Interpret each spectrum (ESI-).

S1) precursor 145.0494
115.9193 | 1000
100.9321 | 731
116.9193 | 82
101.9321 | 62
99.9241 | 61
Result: Reads as inorganic or metal-containing ion. Confidence 0.80. The spectrum may be mixed. RT 7.5 min. Collision energy 21.5.

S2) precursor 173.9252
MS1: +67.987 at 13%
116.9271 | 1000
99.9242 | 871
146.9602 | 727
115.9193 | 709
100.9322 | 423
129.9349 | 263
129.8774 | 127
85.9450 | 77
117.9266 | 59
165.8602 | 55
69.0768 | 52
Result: Reads as inorganic or metal-containing ion. Confidence 0.80. RT 7.5 min. Collision energy 21.5.

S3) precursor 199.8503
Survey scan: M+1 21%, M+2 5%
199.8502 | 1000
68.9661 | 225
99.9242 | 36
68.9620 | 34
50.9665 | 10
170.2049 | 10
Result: Reads as inorganic or metal-containing ion. Confidence 0.80. RT 7.5 min. Collision energy 21.5.

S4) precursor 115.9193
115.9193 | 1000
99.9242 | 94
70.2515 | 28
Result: Reads as inorganic or metal-containing ion. This scan alone may not settle the call. Confidence 0.78. RT 7.5 min. Collision energy 21.5.

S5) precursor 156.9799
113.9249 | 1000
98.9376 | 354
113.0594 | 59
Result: Reads as inorganic or metal-containing ion. Confidence 0.80. RT 7.5 min. Collision energy 21.5.

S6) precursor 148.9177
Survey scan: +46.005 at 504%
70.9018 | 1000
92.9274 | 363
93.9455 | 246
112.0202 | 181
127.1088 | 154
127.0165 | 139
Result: Reads as inorganic or metal-containing ion. This scan alone may not settle the call. Confidence 0.78. RT 7.5 min. Collision energy 21.5.

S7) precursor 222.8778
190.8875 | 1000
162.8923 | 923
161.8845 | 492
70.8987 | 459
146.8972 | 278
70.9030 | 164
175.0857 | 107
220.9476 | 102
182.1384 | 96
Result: Reads as inorganic or metal-containing ion. Confidence 0.80. RT 7.5 min. Collision energy 21.5.

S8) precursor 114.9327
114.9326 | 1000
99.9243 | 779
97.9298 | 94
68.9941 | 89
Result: Reads as inorganic or metal-containing ion. This scan alone may not settle the call. Confidence 0.78. RT 7.5 min. Collision energy 21.5.

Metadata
Organism: Solanum lycopersicum
MS platform: Thermo Q Exactive Plus Orbitrap
Study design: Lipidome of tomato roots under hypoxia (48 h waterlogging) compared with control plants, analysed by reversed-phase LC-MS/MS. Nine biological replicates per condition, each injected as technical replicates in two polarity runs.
Run details: strain: Moneymaker; treatment: control (no waterlogging); method: C30 reversed phase, negative mode; material: roots; extract: isopropanol/chloroform/methanol lipid extraction
Project: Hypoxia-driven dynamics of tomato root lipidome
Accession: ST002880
